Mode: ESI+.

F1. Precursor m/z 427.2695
85.065: 100 (C5H9O+), 109.065: 13 (C7H9O+), 113.060: 8 (C6H9O2+), 145.086: 92 (C7H13O3+), 151.076: 24 (C9H11O2+), 169.086: 10 (C9H13O3+), 189.128: 10 (C13H17O+), 207.138: 30 (C13H19O2+), 377.234: 10 (C22H33O5+ (CH6O2 lost)), 395.244: 18 (C22H35O6+ (CH4O lost))
Which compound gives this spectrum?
Ion C23H39O7+, likely [M+H]+ of C23H38O7; structure open. Estimated probability 0.77. RT 529 s.

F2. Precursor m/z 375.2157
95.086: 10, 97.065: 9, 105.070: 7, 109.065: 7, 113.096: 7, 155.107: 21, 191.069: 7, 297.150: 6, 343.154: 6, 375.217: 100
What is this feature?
Tentative formulas, best first: C22H31O5+ (77% of fragment height). If C22H31O5+: peaks explained: 297.150 C19H21O3+, 155.107 C9H15O2+, 113.096 C7H13O+, 109.065 C7H9O+, 105.070 C8H9+, 97.065 C6H9O+, 95.086 C7H11+. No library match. RT 547 s.

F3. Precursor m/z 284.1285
111.080: 100 (C7H11O+ (C10H7NO2 lost)), 146.060: 23 (C9H8NO+ (C8H10O2 lost)), 172.039: 28 (C10H6NO2+ (C7H12O lost)), 190.050: 22 (C10H8NO3+ (C7H10 lost)), 228.138: 33 (C15H18NO+ (C2O2 lost)), 235.134: 22, 256.133: 87 (C16H18NO2+ (CO lost)), 256.170: 24, 270.177: 21, 284.130: 84 (precursor)
What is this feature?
Ion formula probably C17H18NO3+. Estimated probability 0.81. RT 592 s.

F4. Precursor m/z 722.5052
85.101: 18 (C6H13+), 87.044: 27 (C4H7O2+), 89.060: 100 (C4H9O2+), 121.065: 18 (C8H9O+), 133.086: 68 (C6H13O3+), 147.081: 15 (C10H11O+), 149.096: 11 (C10H13O+), 177.112: 16 (C8H17O4+), 247.206: 23 (C17H27O+), 291.232: 31 (C19H31O2+)
What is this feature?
Tentatively CCCCCCCCCc1ccc(OCCOCCOCCOCCOCCOCCOCCOCCOCCOCCOCCO)cc1 or a related isomer (C37H68O12, [M+NH4]+). Class: Phenol ethers. Estimated probability 0.52. RT 629 s.
Candidates for C37H68O12 [M+NH4]+, with the chance of each: CCCCCCCCCc1ccc(OCCOCCOCCOCCOCCOCCOCCOCCOCCOCCOCCO)cc1: 0.34; CCCCCCC(C)(C)c1ccc(OCCOCCOCCOCCOCCOCCOCCOCCOCCOCCOCCO)cc1: 0.09; CCC(C)CCC(CC)c1ccc(OCCOCCOCCOCCOCCOCCOCCOCCOCCOCCOCCO)cc1: 0.04; not listed: 0.53

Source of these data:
Source given for the study: Ocean Environmental Samples
Instrument: Q Exactive
Method: Q Exactive
Title: 220420 EcoHABMBARI0421 EnvMetabOrbi
